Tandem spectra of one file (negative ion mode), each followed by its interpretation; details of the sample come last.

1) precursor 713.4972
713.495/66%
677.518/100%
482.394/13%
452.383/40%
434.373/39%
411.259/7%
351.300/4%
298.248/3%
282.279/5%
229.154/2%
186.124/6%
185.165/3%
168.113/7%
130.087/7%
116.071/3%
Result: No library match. No confident formula. Precursor loses HCl to 677.518. Eluted at 242 s. CE 35.

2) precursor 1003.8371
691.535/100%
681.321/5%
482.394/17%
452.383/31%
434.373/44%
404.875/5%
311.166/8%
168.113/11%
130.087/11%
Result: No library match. No confident formula. Eluted at 255 s. CE 35.

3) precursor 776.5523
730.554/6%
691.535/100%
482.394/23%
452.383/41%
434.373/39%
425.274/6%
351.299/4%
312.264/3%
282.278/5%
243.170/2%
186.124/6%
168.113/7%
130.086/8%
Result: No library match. No confident formula. Eluted at 257 s. CE 35.

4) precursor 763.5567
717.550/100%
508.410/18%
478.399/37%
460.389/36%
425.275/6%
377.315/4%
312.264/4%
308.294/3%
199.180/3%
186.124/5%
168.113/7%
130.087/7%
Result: Best ion formula, uncertain: C42H75N4O8-. Eluted at 261 s. CE 35.
Peak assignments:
- m/z 130.087 C6H12NO2-
- m/z 168.113 C8H14N3O-
- m/z 186.124 C8H16N3O2-
- m/z 425.275 C21H37N4O5-
- m/z 460.389 C28H50N3O2-
- m/z 478.399 C28H52N3O3-
- m/z 508.410 C29H54N3O4-
- m/z 717.550 C41H73N4O6- loss of CH2O2

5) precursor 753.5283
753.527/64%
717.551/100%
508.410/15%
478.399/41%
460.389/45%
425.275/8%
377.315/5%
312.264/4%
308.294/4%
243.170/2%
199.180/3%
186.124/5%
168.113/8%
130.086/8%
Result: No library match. No confident formula. Precursor loses HCl to 717.551. Eluted at 261 s. CE 35.

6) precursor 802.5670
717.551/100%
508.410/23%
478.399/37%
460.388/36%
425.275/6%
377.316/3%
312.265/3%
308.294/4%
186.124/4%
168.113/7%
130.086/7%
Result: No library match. No confident formula. Eluted at 262 s. CE 35.

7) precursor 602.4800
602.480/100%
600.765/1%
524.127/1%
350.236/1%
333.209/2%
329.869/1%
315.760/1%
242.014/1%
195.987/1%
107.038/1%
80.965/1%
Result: Best ion formula, uncertain: C34H68NO5S-. Eluted at 282 s. CE 35.
Peak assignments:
- m/z 80.965 HO3S-
- m/z 107.038 C6H5NO-•
- m/z 333.209 C17H33O4S-
- m/z 350.236 C17H36NO4S-
- m/z 602.480 C34H68NO5S- precursor

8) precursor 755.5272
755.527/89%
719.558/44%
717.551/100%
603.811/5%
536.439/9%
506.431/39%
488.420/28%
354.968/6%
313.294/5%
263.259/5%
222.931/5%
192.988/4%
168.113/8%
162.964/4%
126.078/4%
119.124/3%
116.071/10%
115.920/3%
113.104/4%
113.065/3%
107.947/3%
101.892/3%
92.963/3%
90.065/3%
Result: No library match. No confident formula. Eluted at 293 s. CE 35.

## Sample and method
Organism or sample type: Homo sapiens
Instrument: Obitrap ID-X Tribrid
Decomposition stage: Skeletonised
Material: tibial bone
Time: 872 days post-mortem
Method: HILIC, negative ESI, metabolomics
Clinical group: deceased body donor
Title: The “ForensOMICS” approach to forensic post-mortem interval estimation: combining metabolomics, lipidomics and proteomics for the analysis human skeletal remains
